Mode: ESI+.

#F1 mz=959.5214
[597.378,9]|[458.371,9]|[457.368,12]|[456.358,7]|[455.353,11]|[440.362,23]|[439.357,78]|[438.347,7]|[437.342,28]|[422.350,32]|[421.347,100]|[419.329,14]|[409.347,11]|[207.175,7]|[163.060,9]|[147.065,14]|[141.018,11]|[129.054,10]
Tentatively CC1OC(OC2C(OC3C(OC4CCC5(C)C(CCC6(C)C5CC=C5C7CC(C)(CO)CC(O)C7(C)CCC56C)C4(C)CO)OC(C(=O)O)C(O)C3O)OC(CO)C(O)C2O)C(O)C(O)C1O or a related isomer (C48H78O19, [M+H]+). It comes off at 313 s.
Peak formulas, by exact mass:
- 129.054 = C6H9O3+
- 141.018 = C6H5O4+
- 147.065 = C6H11O4+
- 163.060 = C6H11O5+
- 207.175 = C14H23O+
- 409.347 = C29H45O+
- 419.329 = C30H43O+
- 421.347 = C30H45O+
- 437.342 = C30H45O2+
- 439.357 = C30H47O2+
- 455.353 = C30H47O3+
- 457.368 = C30H49O3+
- 597.378 = C36H53O7+
Possible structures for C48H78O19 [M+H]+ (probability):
- CC1OC(OC2C(OC3C(OC4CCC5(C)C(CCC6(C)C5CC=C5C7CC(C)(CO)CC(O)C7(C)CCC56C)C4(C)CO)OC(C(=O)O)C(O)C3O)OC(CO)C(O)C2O)C(O)C(O)C1O: 15%
- soyasaponin A3, CC1OC(OC2C(OC3C(OC4CCC5(C)C(CCC6(C)C5CC=C5C7CC(C)(C)C(O)C(O)C7(C)CCC56C)C4(C)CO)OC(C(=O)O)C(O)C3O)OC(CO)C(O)C2O)C(O)C(O)C1O: 12%
- something else: 73%

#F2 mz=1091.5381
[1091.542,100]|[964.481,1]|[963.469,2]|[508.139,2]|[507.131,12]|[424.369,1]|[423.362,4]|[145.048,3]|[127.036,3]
Likely Soyasaponin bg, CC1=C(O)C(=O)CC(OC2CC(C)(C)CC3C4=CCC5C6(C)CCC(OC7OC(C(=O)O)C(O)C(O)C7OC7OC(CO)C(O)C(O)C7OC7OC(C)C(O)C(O)C7O)C(C)(CO)C6CCC5(C)C4(C)CCC23C)O1 or a close isomer (C54H84O21, [M+Na]+). It comes off at 365 s.
Peak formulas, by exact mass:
- 127.036 = C4H8NaO3+
- 145.048 = C4H10NaO4+
- 423.362 = C30H47O+
- 1091.542 = C54H84NaO21+ precursor
Possible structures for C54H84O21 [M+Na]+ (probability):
- Soyasaponin bg, CC1=C(O)C(=O)CC(OC2CC(C)(C)CC3C4=CCC5C6(C)CCC(OC7OC(C(=O)O)C(O)C(O)C7OC7OC(CO)C(O)C(O)C7OC7OC(C)C(O)C(O)C7O)C(C)(CO)C6CCC5(C)C4(C)CCC23C)O1: 77%
- something else: 23%

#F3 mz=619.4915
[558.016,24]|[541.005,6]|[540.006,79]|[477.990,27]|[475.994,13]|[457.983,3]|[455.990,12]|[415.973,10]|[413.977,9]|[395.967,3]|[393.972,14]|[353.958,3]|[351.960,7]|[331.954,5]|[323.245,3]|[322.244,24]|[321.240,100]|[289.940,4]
Composition C36H68NaO6+; not identified further. Some main peaks are unassigned, so the spectrum may be mixed. It comes off at 472 s.

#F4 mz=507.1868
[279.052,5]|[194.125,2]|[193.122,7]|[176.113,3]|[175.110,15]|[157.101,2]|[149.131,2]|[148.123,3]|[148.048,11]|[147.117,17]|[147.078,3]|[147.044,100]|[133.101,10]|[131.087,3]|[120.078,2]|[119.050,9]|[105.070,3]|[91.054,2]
Fragments with one fitting formula: 147.117 C11H15+, 133.101 C10H13+. No confident formula. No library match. It comes off at 250 s.

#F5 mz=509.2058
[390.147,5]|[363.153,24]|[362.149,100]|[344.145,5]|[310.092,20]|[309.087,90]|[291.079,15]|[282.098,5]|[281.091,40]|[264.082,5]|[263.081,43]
Likely formula C26H28N4O7 ([M+H]+, ion C26H29N4O7+). It comes off at 311 s.
Peak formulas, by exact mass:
- 263.081 = C16H11N2O2+
- 281.091 = C16H13N2O3+
- 309.087 = C17H13N2O4+
- 344.145 = C14H22N3O7+
- 362.149 = C21H20N3O3+
Possible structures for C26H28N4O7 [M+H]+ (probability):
- CC(C)C(NC(=O)CN1C(=O)c2ccccc2N2C(=O)c3ccccc3C12)C(=O)NC(C(=O)O)C(C)O (in silico): 11%
- CC(C)C(NC(=O)c1cc2c([nH]c3ccccc32)c(-c2ccc(CO)o2)n1)C(=O)NC(C(=O)O)C(C)O (in silico): 3%
- something else: 86%

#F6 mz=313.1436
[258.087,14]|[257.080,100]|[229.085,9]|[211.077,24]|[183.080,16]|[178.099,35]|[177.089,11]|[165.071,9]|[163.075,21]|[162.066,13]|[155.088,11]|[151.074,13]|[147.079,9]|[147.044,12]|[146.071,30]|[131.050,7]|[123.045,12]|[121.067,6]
Precursor loses C4H8 to 257.080. Fragments with one fitting formula: 146.071 C8H8N3+. No confident formula. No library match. It comes off at 341 s.

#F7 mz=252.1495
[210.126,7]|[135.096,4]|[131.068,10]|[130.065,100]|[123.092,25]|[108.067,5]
Likely formula C16H17N3 ([M+H]+, ion C16H18N3+). It comes off at 324 s.
Peak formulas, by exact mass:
- 123.092 = C7H11N2+
- 130.065 = C9H8N+

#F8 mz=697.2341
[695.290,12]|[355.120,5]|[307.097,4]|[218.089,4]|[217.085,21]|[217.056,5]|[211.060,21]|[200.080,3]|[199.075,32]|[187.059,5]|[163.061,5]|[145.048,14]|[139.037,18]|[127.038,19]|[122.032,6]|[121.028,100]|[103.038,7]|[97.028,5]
Likely formula C32H40O17 ([M+H]+, ion C32H41O17+). It comes off at 251 s.
Peak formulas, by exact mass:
- 97.028 = C5H5O2+
- 121.028 = C7H5O2+
- 127.038 = C6H7O3+
- 145.048 = C6H9O4+
- 163.061 = C6H11O5+
- 199.075 = C13H11O2+
- 211.060 = C10H11O5+
- 217.085 = C13H13O3+

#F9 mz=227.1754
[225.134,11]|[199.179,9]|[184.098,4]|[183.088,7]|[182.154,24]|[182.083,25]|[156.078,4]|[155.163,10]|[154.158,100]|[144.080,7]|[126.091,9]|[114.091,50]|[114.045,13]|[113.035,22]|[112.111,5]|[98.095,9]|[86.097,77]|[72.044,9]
Tentative composition C12H23N2O2+. The call may need more than this one scan. It comes off at 256 s.
Peak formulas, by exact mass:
- 72.044 = C3H6NO+
- 86.097 = C5H12N+
- 98.095 = C6H12N+
- 114.091 = C6H12NO+
- 126.091 = C7H12NO+
- 154.158 = C10H20N+
- 182.154 = C11H20NO+
Possible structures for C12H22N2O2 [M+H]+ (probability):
- Cyclo(L-leucyl-leucyl), CC(C)CC1NC(=O)C(CC(C)C)NC1=O: 32%
- Cyclo-(Leu-Ile), CCC(C)C1N=C(O)C(CC(C)C)N=C1O: 3%
- something else: 65%

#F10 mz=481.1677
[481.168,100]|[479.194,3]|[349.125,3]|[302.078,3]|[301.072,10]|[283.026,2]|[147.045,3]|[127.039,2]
Precursor loses C5H8O4 to 349.125. Fragments with one fitting formula: 127.039 C6H7O3+. No confident formula. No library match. It comes off at 256 s.

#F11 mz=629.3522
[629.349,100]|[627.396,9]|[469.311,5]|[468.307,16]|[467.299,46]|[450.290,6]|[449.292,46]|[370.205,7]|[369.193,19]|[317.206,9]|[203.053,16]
Likely formula C30H54O12 ([M+Na]+, ion C30H54NaO12+). It comes off at 441 s.

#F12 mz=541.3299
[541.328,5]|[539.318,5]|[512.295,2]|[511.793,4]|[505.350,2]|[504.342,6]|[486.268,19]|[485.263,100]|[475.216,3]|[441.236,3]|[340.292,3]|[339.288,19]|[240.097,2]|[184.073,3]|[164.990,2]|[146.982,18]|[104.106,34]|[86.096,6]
Fragments with one fitting formula: 104.106 C5H14NO+, 86.096 C5H12N+. No confident formula. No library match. It comes off at 431 s.

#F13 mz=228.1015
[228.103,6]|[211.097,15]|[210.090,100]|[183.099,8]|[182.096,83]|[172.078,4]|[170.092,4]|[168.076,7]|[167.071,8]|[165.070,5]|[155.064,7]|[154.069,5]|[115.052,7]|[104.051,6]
Tentative composition C14H14NO2+. The call may need more than this one scan. It comes off at 297 s.
Peak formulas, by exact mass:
- 165.070 = C13H9+
- 182.096 = C13H12N+
- 210.090 = C14H12NO+
- 228.103 = C14H14NO2+ precursor

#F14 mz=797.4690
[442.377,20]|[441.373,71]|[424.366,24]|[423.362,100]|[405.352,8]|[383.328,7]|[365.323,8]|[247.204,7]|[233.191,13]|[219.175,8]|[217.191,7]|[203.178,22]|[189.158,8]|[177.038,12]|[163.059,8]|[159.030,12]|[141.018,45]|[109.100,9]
Tentatively Soyasaponin III, CC1(C)CC(O)C2(C)CCC3(C)C(=CCC4C5(C)CCC(OC6OC(C(=O)O)C(O)C(O)C6OC6OC(CO)C(O)C(O)C6O)C(C)(CO)C5CCC43C)C2C1 or a related isomer (C42H68O14, [M+H]+). It comes off at 353 s.
Peak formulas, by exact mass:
- 109.100 = C8H13+
- 141.018 = C6H5O4+
- 163.059 = C6H11O5+
- 177.038 = C6H9O6+
- 203.178 = C15H23+
- 247.204 = C17H27O+
- 405.352 = C30H45+
- 423.362 = C30H47O+
- 441.373 = C30H49O2+
Possible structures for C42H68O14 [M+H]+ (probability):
- Soyasaponin III, CC1(C)CC(O)C2(C)CCC3(C)C(=CCC4C5(C)CCC(OC6OC(C(=O)O)C(O)C(O)C6OC6OC(CO)C(O)C(O)C6O)C(C)(CO)C5CCC43C)C2C1: 68%
- CC1(C)CC2C3=CCC4C5(C)CCC(OC6OC(C(=O)O)C(O)C(O)C6OC6OC(CO)C(O)C(O)C6O)C(C)(CO)C5CCC4(C)C3(C)CCC2(C)CC1O: 7%
- something else: 25%

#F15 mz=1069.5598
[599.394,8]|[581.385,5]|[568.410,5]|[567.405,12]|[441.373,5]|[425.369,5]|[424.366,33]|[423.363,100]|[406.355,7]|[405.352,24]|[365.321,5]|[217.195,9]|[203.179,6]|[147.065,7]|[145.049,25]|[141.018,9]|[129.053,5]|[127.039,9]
Likely Soyasaponin bg, CC1=C(O)C(=O)CC(OC2CC(C)(C)CC3C4=CCC5C6(C)CCC(OC7OC(C(=O)O)C(O)C(O)C7OC7OC(CO)C(O)C(O)C7OC7OC(C)C(O)C(O)C7O)C(C)(CO)C6CCC5(C)C4(C)CCC23C)O1 or a close isomer (C54H84O21, [M+H]+). It comes off at 364 s.
Peak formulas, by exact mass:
- 127.039 = C6H7O3+
- 129.053 = C6H9O3+
- 141.018 = C6H5O4+
- 145.049 = C6H9O4+
- 147.065 = C6H11O4+
- 203.179 = C15H23+
- 217.195 = C16H25+
- 365.321 = C27H41+
- 405.352 = C30H45+
- 423.363 = C30H47O+
- 441.373 = C30H49O2+
- 599.394 = C36H55O7+
Possible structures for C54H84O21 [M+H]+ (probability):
- Soyasaponin bg, CC1=C(O)C(=O)CC(OC2CC(C)(C)CC3C4=CCC5C6(C)CCC(OC7OC(C(=O)O)C(O)C(O)C7OC7OC(CO)C(O)C(O)C7OC7OC(C)C(O)C(O)C7O)C(C)(CO)C6CCC5(C)C4(C)CCC23C)O1: 72%
- something else: 28%

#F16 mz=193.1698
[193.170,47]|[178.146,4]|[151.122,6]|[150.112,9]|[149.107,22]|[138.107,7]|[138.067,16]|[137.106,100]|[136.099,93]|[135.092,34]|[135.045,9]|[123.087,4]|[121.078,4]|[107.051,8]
Tentative composition C12H21N2+. The call may need more than this one scan. It comes off at 338 s.
Peak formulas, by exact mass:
- 135.092 = C8H11N2+
- 136.099 = C8H12N2+•
- 137.106 = C8H13N2+
- 149.107 = C9H13N2+
- 151.122 = C9H15N2+
- 193.170 = C12H21N2+ precursor
Possible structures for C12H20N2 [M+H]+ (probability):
- Pyrazine, trimethyl(3-methylbutyl)-, Cc1nc(C)c(CCC(C)C)nc1C: 35%
- 2,3,5-Trimethyl-6-(2-methylbutyl)pyrazine, CCC(C)Cc1nc(C)c(C)nc1C: 11%
- something else: 54%

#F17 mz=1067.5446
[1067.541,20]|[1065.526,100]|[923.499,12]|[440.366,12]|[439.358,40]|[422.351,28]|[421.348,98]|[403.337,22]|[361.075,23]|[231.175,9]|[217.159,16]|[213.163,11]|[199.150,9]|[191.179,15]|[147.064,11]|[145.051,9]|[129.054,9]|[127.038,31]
Fragments with one fitting formula: 145.051 C7H5N4+, 129.054 C6H9O3+. No confident formula. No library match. It comes off at 343 s.

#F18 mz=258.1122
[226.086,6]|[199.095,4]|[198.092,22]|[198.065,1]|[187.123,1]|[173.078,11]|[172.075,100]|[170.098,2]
Ranked ion formulas (unconfirmed): C15H16NO3+, score 0.70. Top candidate: [M+H]+ of C15H15NO3. Under C15H16NO3+: assigned ions: 226.086 C14H12NO2+, 172.075 C11H10NO+. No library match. It comes off at 308 s.

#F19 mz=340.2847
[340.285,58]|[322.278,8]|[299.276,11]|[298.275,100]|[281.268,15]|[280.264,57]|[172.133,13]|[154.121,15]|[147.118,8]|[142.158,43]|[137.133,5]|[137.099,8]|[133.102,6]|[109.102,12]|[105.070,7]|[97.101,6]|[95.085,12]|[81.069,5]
Tentative composition C20H38NO3+. The call may need more than this one scan. It comes off at 474 s.

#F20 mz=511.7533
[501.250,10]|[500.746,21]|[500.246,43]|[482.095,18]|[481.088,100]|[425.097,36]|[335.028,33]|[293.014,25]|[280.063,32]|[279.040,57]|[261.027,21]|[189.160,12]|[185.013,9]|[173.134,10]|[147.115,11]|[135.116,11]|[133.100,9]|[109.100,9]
Fragments with one fitting formula: 135.116 C10H15+. No confident formula. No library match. It comes off at 347 s.

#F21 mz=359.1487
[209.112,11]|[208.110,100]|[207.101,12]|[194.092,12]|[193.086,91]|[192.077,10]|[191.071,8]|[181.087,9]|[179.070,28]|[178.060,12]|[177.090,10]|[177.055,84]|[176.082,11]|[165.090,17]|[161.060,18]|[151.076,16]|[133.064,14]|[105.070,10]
Likely formula C20H22O6 ([M+H]+, ion C20H23O6+). It comes off at 374 s.
Peak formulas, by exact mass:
- 105.070 = C8H9+
- 133.064 = C9H9O+
- 151.076 = C9H11O2+
- 161.060 = C10H9O2+
- 165.090 = C10H13O2+
- 176.082 = C11H12O2+•
- 177.055 = C10H9O3+
- 177.090 = C11H13O2+
- 179.070 = C10H11O3+
- 191.071 = C11H11O3+
- 193.086 = C11H13O3+
- 207.101 = C12H15O3+
- 208.110 = C12H16O3+•
Possible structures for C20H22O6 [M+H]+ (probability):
- COc1cc(C2Oc3cc(C(C)=O)ccc3OC2C)cc(OC)c1OC (in silico): 15%
- something else: 85%

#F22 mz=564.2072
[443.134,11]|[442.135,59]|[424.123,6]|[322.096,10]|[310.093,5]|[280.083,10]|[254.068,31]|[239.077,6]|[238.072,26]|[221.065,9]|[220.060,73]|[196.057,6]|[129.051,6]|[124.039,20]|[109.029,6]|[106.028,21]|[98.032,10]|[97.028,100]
Tentative composition C27H34NO12+. It comes off at 287 s.
Peak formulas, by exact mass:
- 97.028 = C5H5O2+
- 106.028 = C6H4NO+
- 109.029 = C6H5O2+
- 124.039 = C6H6NO2+
- 220.060 = C11H10NO4+
- 424.123 = C19H22NO10+
- 442.135 = C19H24NO11+
- 443.134 = C23H23O9+

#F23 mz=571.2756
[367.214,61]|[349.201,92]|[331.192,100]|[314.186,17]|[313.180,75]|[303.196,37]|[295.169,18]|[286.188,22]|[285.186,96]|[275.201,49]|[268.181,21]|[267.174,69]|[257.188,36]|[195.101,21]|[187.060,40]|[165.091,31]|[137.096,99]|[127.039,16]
Likely formula C28H42O12 ([M+H]+, ion C28H43O12+). It comes off at 258 s.
Peak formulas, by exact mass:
- 127.039 = C6H7O3+
- 137.096 = C9H13O+
- 165.091 = C10H13O2+
- 187.060 = C8H11O5+
- 195.101 = C11H15O3+
- 257.188 = C18H25O+
- 267.174 = C19H23O+
- 268.181 = C19H24O+•
- 275.201 = C18H27O2+
- 295.169 = C20H23O2+
- 303.196 = C19H27O3+
- 313.180 = C20H25O3+
- 349.201 = C20H29O5+

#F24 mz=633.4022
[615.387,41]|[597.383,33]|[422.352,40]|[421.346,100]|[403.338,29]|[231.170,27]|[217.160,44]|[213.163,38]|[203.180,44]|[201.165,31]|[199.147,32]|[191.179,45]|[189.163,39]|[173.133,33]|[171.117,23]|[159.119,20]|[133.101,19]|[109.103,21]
Likely formula C36H56O9 ([M+H]+, ion C36H57O9+). It comes off at 327 s.
Peak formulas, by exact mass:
- 133.101 = C10H13+
- 171.117 = C13H15+
- 173.133 = C13H17+
- 189.163 = C14H21+
- 191.179 = C14H23+
- 199.147 = C15H19+
- 203.180 = C15H23+
- 213.163 = C16H21+
- 421.346 = C30H45O+
- 615.387 = C36H55O8+

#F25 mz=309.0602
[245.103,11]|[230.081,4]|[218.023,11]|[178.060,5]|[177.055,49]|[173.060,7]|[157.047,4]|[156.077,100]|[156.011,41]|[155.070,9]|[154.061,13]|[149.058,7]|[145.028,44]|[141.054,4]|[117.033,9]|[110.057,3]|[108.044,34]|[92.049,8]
Fragments with one fitting formula: 156.077 C6H10N3O2+, 155.070 C8H11O3+, 154.061 C6H8N3O2+, 92.049 C6H6N+. No confident formula. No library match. It comes off at 260 s.

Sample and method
Source given for the study: food metagenome
MS platform: maXis
Preparation in this study: Ethanol extraction of food; C18 reversed-phase UHPLC, Bruker maXis Impact QTOF, positive polarity LC-MS/MS.
Method: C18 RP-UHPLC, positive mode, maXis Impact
Extract: ethanol
Material: MMs_Peanut_Chocolate_Candies
Dataset: GFOP - Food - Plate23 candy complex
Repository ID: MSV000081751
